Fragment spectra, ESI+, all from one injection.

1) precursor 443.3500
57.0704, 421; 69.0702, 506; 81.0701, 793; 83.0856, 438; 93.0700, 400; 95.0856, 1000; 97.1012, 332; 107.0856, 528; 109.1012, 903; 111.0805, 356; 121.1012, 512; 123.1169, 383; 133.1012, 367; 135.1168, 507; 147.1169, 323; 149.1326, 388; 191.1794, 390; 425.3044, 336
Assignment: C29H47O3+; most likely C29H46O3 as [M+H]+. No structure assigned. Estimated probability 0.81. tR 335 s.
Possible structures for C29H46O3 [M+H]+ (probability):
0.08 C=C(C)C1CCC2(C)CCC3(C)C(CCC4C5(C)C(O)OC(=O)C(C)(C)C5CCC43C)C12
0.03 CC1(C)CCC23CCC4C5(C)CCC6C(C)(C)C(O)CCC6(C)C5CCC4(OC2=O)C3C1
0.89 other
Peaks:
57.0704 C4H9+
69.0702 C5H9+
81.0701 C6H9+
83.0856 C6H11+
93.0700 C7H9+
95.0856 C7H11+
97.1012 C7H13+
107.0856 C8H11+
109.1012 C8H13+
111.0805 C7H11O+
123.1169 C9H15+
135.1168 C10H15+
147.1169 C11H15+
149.1326 C11H17+
191.1794 C14H23+

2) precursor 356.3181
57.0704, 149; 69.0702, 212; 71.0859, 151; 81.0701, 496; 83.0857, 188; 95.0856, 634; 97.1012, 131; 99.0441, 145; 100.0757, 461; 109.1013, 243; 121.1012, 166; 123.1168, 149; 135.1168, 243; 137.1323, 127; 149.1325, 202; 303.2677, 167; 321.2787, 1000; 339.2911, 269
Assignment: Neutral losses: NH3 to 339.2911. Small ions: 149.1325 C11H17+, 137.1323 C10H17+, 135.1168 C10H15+, 123.1168 C9H15+, 109.1013 C8H13+, 100.0757 C5H10NO+, 99.0441 C5H7O2+, 97.1012 C7H13+, 95.0856 C7H11+, 83.0857 C6H11+, 81.0701 C6H9+, 71.0859 C5H11+, 69.0702 C5H9+, 57.0704 C4H9+. No formula scored well. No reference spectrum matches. tR 335 s.

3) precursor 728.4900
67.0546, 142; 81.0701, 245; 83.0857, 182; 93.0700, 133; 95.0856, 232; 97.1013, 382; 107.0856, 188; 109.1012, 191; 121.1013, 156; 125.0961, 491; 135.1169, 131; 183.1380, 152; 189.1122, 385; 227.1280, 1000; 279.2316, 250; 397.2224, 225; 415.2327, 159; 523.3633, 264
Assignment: Ion formula probably C39H70NO11+. tR 335 s.
Peaks:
67.0546 C5H7+
81.0701 C6H9+
83.0857 C6H11+
93.0700 C7H9+
95.0856 C7H11+
97.1013 C7H13+
107.0856 C8H11+
109.1012 C8H13+
135.1169 C10H15+
183.1380 C11H19O2+
189.1122 C9H17O4+
227.1280 C12H19O4+
279.2316 C18H31O2+
397.2224 C21H33O7+
415.2327 C21H35O8+
523.3633 C30H51O7+

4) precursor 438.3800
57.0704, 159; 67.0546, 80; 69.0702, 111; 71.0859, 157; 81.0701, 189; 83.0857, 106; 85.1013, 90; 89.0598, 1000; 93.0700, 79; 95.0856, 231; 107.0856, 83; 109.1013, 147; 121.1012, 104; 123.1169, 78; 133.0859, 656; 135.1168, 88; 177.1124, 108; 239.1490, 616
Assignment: C23H52NO6+; most likely C23H48O6 as [M+NH4]+. No structure assigned. A better scan would help confirm this. Estimated probability 0.71. tR 336 s.
Possible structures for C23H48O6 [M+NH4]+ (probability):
0.18 2-[2-[2-[2-(2-tridecoxyethoxy)ethoxy]ethoxy]ethoxy]ethanol, CCCCCCCCCCCCCOCCOCCOCCOCCOCCO
0.82 other
Peaks:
57.0704 C4H9+
67.0546 C5H7+
69.0702 C5H9+
71.0859 C5H11+
81.0701 C6H9+
83.0857 C6H11+
85.1013 C6H13+
93.0700 C7H9+
95.0856 C7H11+
107.0856 C8H11+
109.1013 C8H13+
123.1169 C9H15+
135.1168 C10H15+
239.1490 C10H23O6+ (loss of C13H29N)

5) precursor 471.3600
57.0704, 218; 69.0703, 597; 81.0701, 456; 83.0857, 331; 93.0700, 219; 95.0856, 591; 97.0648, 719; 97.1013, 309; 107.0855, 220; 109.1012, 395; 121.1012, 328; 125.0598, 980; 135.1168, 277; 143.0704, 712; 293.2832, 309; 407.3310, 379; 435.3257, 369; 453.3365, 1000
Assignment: Small ions: 143.0704 C7H11O3+, 135.1168 C10H15+, 125.0598 C7H9O2+, 109.1012 C8H13+, 107.0855 C8H11+, 97.1013 C7H13+, 97.0648 C6H9O+, 95.0856 C7H11+, 93.0700 C7H9+, 83.0857 C6H11+, 81.0701 C6H9+, 69.0703 C5H9+, 57.0704 C4H9+. No formula scored well. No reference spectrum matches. tR 336 s.

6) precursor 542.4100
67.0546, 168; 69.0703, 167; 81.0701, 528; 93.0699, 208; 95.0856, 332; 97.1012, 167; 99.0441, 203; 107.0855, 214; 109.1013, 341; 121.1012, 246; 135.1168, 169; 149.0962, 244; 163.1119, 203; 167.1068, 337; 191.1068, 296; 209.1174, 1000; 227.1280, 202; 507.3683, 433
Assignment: Small ions: 163.1119 C11H15O+, 149.0962 C10H13O+, 135.1168 C10H15+, 109.1013 C8H13+, 107.0855 C8H11+, 99.0441 C5H7O2+, 97.1012 C7H13+, 95.0856 C7H11+, 93.0699 C7H9+, 81.0701 C6H9+, 69.0703 C5H9+, 67.0546 C5H7+. No formula scored well. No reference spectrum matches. tR 336 s.

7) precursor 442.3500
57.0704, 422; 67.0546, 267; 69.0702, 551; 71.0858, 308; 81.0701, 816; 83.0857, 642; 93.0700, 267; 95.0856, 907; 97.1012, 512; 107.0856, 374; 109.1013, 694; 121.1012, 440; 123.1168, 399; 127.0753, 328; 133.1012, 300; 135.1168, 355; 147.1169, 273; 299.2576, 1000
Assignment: C25H48NO5+; most likely C25H44O5 as [M+NH4]+. No structure assigned. A better scan would help confirm this. Estimated probability 0.73. tR 337 s.
Peaks:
57.0704 C4H9+
67.0546 C5H7+
69.0702 C5H9+
71.0858 C5H11+
81.0701 C6H9+
83.0857 C6H11+
93.0700 C7H9+
95.0856 C7H11+
97.1012 C7H13+
107.0856 C8H11+
109.1013 C8H13+
123.1168 C9H15+
127.0753 C7H11O2+
135.1168 C10H15+
147.1169 C11H15+
299.2576 C18H35O3+ (loss of C7H13NO2)

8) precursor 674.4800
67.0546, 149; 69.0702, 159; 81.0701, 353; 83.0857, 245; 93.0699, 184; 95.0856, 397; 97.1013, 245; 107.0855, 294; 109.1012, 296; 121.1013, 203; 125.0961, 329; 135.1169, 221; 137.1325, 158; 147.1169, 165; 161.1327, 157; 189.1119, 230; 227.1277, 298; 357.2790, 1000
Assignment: Ion formula probably C36H68NO10+. tR 337 s.
Peaks:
67.0546 C5H7+
69.0702 C5H9+
81.0701 C6H9+
83.0857 C6H11+
93.0699 C7H9+
95.0856 C7H11+
97.1013 C7H13+
107.0855 C8H11+
109.1012 C8H13+
135.1169 C10H15+
137.1325 C10H17+
147.1169 C11H15+
161.1327 C12H17+
189.1119 C9H17O4+
227.1277 C12H19O4+
357.2790 C24H37O2+

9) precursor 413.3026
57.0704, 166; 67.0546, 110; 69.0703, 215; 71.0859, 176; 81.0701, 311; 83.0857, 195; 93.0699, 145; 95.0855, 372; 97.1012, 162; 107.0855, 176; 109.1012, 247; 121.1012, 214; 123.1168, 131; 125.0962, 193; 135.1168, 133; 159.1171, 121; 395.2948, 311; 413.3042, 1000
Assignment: Ion formula probably C27H41O3+. Possibly formed in the source. Estimated probability 0.68. tR 337 s.
Peaks:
57.0704 C4H9+
67.0546 C5H7+
69.0703 C5H9+
71.0859 C5H11+
81.0701 C6H9+
83.0857 C6H11+
93.0699 C7H9+
95.0855 C7H11+
97.1012 C7H13+
107.0855 C8H11+
109.1012 C8H13+
123.1168 C9H15+
135.1168 C10H15+
159.1171 C12H15+
395.2948 C27H39O2+ (loss of H2O)
413.3042 precursor

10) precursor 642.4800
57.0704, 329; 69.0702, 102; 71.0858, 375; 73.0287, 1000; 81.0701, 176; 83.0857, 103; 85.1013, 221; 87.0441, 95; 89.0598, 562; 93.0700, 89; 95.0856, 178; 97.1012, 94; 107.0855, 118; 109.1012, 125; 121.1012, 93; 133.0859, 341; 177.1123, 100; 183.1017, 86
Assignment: C32H68NO11+; most likely C32H64O11 as [M+NH4]+. No structure assigned. A better scan would help confirm this. Estimated probability 0.84. tR 338 s.
Possible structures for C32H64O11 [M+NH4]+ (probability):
0.12 CCCCCCCCCCCCCOCCOCCOCCOCCOCCOCCOCCOCCOCCOC=O (in silico)
0.04 CCCCCCCCCCCCCOCCOCCOCCOCCOCCOCCOCCOCCOCCC(=O)O
0.84 other
Peaks:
57.0704 C4H9+
69.0702 C5H9+
71.0858 C5H11+
73.0287 C3H5O2+
81.0701 C6H9+
83.0857 C6H11+
85.1013 C6H13+
87.0441 C4H7O2+
89.0598 C4H9O2+
93.0700 C7H9+
95.0856 C7H11+
97.1012 C7H13+
107.0855 C8H11+
109.1012 C8H13+
177.1123 C8H17O4+
183.1017 C10H15O3+

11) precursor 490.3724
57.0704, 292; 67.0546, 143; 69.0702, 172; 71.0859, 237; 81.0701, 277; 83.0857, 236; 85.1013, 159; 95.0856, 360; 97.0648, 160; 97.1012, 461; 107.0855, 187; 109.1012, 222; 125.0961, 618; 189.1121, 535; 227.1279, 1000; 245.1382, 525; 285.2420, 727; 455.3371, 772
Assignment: Ion formula probably C26H52NO7+. tR 338 s.
Peaks:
57.0704 C4H9+
67.0546 C5H7+
69.0702 C5H9+
71.0859 C5H11+
81.0701 C6H9+
83.0857 C6H11+
85.1013 C6H13+
95.0856 C7H11+
97.0648 C6H9O+
97.1012 C7H13+
107.0855 C8H11+
109.1012 C8H13+
189.1121 C9H17O4+
227.1279 C12H19O4+
245.1382 C12H21O5+
285.2420 C17H33O3+
455.3371 C26H47O6+ (loss of H2O + NH3)

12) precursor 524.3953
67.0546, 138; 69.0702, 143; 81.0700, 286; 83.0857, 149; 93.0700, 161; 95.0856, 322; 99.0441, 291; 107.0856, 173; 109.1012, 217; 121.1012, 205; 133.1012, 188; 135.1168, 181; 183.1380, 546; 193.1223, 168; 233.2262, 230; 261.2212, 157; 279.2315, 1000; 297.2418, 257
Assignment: Ion formula probably C30H54NO6+. Another ion of the same compound would help confirm this. Estimated probability 0.62. tR 338 s.
Peaks:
67.0546 C5H7+
69.0702 C5H9+
81.0700 C6H9+
83.0857 C6H11+
93.0700 C7H9+
95.0856 C7H11+
99.0441 C5H7O2+
107.0856 C8H11+
109.1012 C8H13+
135.1168 C10H15+
183.1380 C11H19O2+
193.1223 C12H17O2+
233.2262 C17H29+
261.2212 C18H29O+
279.2315 C18H31O2+
297.2418 C18H33O3+

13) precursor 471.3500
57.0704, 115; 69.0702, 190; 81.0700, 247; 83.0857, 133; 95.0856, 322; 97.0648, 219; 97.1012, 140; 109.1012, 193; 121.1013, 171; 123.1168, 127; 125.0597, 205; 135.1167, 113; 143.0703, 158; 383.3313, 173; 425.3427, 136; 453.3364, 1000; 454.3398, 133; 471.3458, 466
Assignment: Small ions: 143.0703 C7H11O3+, 135.1167 C10H15+, 123.1168 C9H15+, 109.1012 C8H13+, 97.1012 C7H13+, 97.0648 C6H9O+, 95.0856 C7H11+, 83.0857 C6H11+, 81.0700 C6H9+, 69.0702 C5H9+, 57.0704 C4H9+. No formula scored well. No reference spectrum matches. tR 338 s.

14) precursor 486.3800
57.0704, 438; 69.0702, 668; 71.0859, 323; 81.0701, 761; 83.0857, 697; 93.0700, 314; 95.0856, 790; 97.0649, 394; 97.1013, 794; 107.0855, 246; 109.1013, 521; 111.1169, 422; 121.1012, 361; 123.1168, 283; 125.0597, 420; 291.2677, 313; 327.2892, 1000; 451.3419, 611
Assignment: Ion formula probably C27H52NO6+. Estimated probability 0.59. tR 339 s.
Peaks:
57.0704 C4H9+
69.0702 C5H9+
71.0859 C5H11+
81.0701 C6H9+
83.0857 C6H11+
93.0700 C7H9+
95.0856 C7H11+
97.0649 C6H9O+
97.1013 C7H13+
107.0855 C8H11+
109.1013 C8H13+
111.1169 C8H15+
123.1168 C9H15+
125.0597 C7H9O2+
291.2677 C20H35O+ (loss of C7H17NO5)
327.2892 C20H39O3+ (loss of C7H13NO3)
451.3419 C27H47O5+ (loss of H2O + NH3)

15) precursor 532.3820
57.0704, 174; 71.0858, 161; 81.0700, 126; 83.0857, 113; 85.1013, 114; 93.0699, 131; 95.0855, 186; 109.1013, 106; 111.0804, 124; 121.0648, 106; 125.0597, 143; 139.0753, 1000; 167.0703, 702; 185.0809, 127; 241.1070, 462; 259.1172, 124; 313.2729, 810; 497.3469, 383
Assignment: Ion formula probably C28H54NO8+. tR 339 s.
Peaks:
57.0704 C4H9+
71.0858 C5H11+
81.0700 C6H9+
83.0857 C6H11+
85.1013 C6H13+
93.0699 C7H9+
95.0855 C7H11+
109.1013 C8H13+
111.0804 C7H11O+
121.0648 C8H9O+
125.0597 C7H9O2+
139.0753 C8H11O2+
167.0703 C9H11O3+
185.0809 C9H13O4+
241.1070 C12H17O5+
259.1172 C12H19O6+
313.2729 C19H37O3+
497.3469 C28H49O7+ (loss of H2O + NH3)

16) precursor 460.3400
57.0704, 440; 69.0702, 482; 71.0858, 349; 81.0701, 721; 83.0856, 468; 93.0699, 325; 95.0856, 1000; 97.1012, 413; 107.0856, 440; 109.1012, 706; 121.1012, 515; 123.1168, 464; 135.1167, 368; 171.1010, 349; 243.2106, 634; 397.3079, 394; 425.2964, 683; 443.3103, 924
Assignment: Ion formula probably C26H47NNaO4+. Another ion of the same compound would help confirm this. Estimated probability 0.80. tR 339 s.
Peaks:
57.0704 C4H9+
69.0702 C5H9+
71.0858 C5H11+
81.0701 C6H9+
83.0856 C6H11+
93.0699 C7H9+
95.0856 C7H11+
97.1012 C7H13+
107.0856 C8H11+
109.1012 C8H13+
123.1168 C9H15+
135.1167 C10H15+
171.1010 C9H15O3+
243.2106 C18H27+
397.3079 C25H42NaO2+ (loss of CH5NO2)

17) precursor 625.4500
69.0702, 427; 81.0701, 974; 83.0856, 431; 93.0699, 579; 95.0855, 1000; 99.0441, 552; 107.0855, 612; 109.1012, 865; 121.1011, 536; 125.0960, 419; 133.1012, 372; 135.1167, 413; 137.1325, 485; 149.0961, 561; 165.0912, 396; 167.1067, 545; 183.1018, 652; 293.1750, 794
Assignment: Ion formula probably C32H65O11+. Another ion of the same compound would help confirm this. Estimated probability 0.81. tR 340 s.
Peaks:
69.0702 C5H9+
81.0701 C6H9+
83.0856 C6H11+
93.0699 C7H9+
95.0855 C7H11+
99.0441 C5H7O2+
107.0855 C8H11+
109.1012 C8H13+
135.1167 C10H15+
137.1325 C10H17+
149.0961 C10H13O+
165.0912 C10H13O2+
167.1067 C10H15O2+
183.1018 C10H15O3+
293.1750 C17H25O4+

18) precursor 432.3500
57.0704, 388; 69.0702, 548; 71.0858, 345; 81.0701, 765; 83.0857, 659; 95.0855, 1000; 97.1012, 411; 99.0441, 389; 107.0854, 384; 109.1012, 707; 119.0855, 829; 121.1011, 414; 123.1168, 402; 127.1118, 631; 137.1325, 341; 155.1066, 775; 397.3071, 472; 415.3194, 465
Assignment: Small ions: 137.1325 C10H17+, 123.1168 C9H15+, 119.0855 C9H11+, 109.1012 C8H13+, 107.0854 C8H11+, 99.0441 C5H7O2+, 97.1012 C7H13+, 95.0855 C7H11+, 83.0857 C6H11+, 81.0701 C6H9+, 71.0858 C5H11+, 69.0702 C5H9+, 57.0704 C4H9+. Ranked ion formulas (unconfirmed): C24H50NO3S+ 0.36. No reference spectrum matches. tR 340 s.

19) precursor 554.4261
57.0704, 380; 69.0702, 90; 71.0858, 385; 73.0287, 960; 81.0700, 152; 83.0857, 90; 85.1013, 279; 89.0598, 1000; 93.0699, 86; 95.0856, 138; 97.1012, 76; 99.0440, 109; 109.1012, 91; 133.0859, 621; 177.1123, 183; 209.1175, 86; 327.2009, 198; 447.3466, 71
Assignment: C28H60NO9+; most likely C28H56O9 as [M+NH4]+. No structure assigned. A better scan would help confirm this. Estimated probability 0.91. tR 340 s.
Possible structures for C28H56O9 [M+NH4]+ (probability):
0.23 CCCCCCCCCCCCCC(=O)OCCOCCOCCOCCOCCOCCOCCO
0.77 other
Peaks:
57.0704 C4H9+
69.0702 C5H9+
71.0858 C5H11+
73.0287 C3H5O2+
81.0700 C6H9+
83.0857 C6H11+
85.1013 C6H13+
89.0598 C4H9O2+
93.0699 C7H9+
95.0856 C7H11+
97.1012 C7H13+
99.0440 C5H7O2+
109.1012 C8H13+
177.1123 C8H17O4+
209.1175 C12H17O3+
327.2009 C14H31O8+

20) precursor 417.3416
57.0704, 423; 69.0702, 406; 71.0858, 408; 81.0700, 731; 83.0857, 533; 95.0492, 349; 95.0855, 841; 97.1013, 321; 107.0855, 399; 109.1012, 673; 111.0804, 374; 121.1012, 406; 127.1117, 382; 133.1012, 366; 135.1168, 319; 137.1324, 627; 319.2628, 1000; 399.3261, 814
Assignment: Small ions: 137.1324 C10H17+, 135.1168 C10H15+, 109.1012 C8H13+, 107.0855 C8H11+, 97.1013 C7H13+, 95.0855 C7H11+, 95.0492 C6H7O+, 83.0857 C6H11+, 81.0700 C6H9+, 71.0858 C5H11+, 69.0702 C5H9+, 57.0704 C4H9+. No formula scored well. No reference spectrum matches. tR 340 s.

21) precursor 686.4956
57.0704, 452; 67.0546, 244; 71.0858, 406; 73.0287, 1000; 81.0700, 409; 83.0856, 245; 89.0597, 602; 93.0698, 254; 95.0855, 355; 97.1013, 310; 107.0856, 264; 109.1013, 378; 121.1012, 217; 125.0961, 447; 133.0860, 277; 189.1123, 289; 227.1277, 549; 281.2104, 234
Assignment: Small ions: 109.1013 C8H13+, 107.0856 C8H11+, 97.1013 C7H13+, 95.0855 C7H11+, 93.0698 C7H9+, 89.0597 C4H9O2+, 83.0856 C6H11+, 81.0700 C6H9+, 73.0287 C3H5O2+, 71.0858 C5H11+, 67.0546 C5H7+, 57.0704 C4H9+. Possible markers: 89.0597 (polyethylene glycol unit). No formula scored well. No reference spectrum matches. tR 340 s.

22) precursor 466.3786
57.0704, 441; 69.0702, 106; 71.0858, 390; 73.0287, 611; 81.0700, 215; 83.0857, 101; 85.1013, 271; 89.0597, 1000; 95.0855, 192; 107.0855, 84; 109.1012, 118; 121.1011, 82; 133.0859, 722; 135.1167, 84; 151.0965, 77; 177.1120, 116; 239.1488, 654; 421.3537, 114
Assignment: Small ions: 135.1167 C10H15+, 109.1012 C8H13+, 107.0855 C8H11+, 95.0855 C7H11+, 89.0597 C4H9O2+, 85.1013 C6H13+, 83.0857 C6H11+, 81.0700 C6H9+, 73.0287 C3H5O2+, 71.0858 C5H11+, 69.0702 C5H9+, 57.0704 C4H9+. Possible markers: 89.0597 (polyethylene glycol unit). No formula scored well. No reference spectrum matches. tR 341 s.

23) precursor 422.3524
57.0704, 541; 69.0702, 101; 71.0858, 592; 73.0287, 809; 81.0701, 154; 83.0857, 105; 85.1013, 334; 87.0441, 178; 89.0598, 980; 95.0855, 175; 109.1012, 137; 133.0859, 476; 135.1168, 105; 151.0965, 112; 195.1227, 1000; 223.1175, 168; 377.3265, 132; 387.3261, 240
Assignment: Small ions: 135.1168 C10H15+, 109.1012 C8H13+, 95.0855 C7H11+, 89.0598 C4H9O2+, 87.0441 C4H7O2+, 85.1013 C6H13+, 83.0857 C6H11+, 81.0701 C6H9+, 73.0287 C3H5O2+, 71.0858 C5H11+, 69.0702 C5H9+, 57.0704 C4H9+. Possible markers: 89.0598 (polyethylene glycol unit). No formula scored well. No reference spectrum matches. tR 341 s.

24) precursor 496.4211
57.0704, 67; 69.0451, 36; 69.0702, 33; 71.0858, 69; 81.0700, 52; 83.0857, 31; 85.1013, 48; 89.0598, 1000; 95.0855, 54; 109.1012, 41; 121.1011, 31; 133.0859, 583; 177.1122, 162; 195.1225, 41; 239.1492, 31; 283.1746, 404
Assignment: Ion formula probably C26H58NO7+. Estimated probability 0.67. tR 342 s.
Possible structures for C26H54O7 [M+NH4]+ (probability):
0.41 3,6,9,12,15,18-Hexaoxadotriacontan-1-ol, CCCCCCCCCCCCCCOCCOCCOCCOCCOCCOCCO
0.59 other
Peaks:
57.0704 C4H9+
71.0858 C5H11+
81.0700 C6H9+
85.1013 C6H13+
95.0855 C7H11+
109.1012 C8H13+
195.1225 C8H19O5+
283.1746 C12H27O7+

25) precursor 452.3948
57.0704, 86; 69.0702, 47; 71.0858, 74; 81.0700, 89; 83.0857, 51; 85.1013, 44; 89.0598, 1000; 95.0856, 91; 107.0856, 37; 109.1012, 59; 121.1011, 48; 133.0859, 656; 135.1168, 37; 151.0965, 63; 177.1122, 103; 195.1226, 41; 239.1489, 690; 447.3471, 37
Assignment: [M+NH4]+ of C24H50O6; probably CCCCCCCCCCCCCCOCCOCCOCCOCCOCCO or a near isomer. Class: Organooxygen compounds. Estimated probability 0.72. tR 342 s.
Possible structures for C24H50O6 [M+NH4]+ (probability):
0.72 CCCCCCCCCCCCCCOCCOCCOCCOCCOCCO
0.28 other
Peaks:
57.0704 C4H9+
69.0702 C5H9+
71.0858 C5H11+
81.0700 C6H9+
83.0857 C6H11+
85.1013 C6H13+
95.0856 C7H11+
109.1012 C8H13+
151.0965 C6H15O4+
195.1226 C8H19O5+
239.1489 C10H23O6+

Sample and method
Organism or sample type: Homo sapiens
Mass spectrometer: Q Exactive
Preparation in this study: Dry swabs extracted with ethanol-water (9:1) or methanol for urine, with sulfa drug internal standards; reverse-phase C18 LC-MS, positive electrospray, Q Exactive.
Sample metadata: clinical group: healthy; extract: ethanol-water (9:1); material: anal region; method: C18 positive ESI, Q Exactive
Title: Amerindians UrbanizationGradient
MassIVE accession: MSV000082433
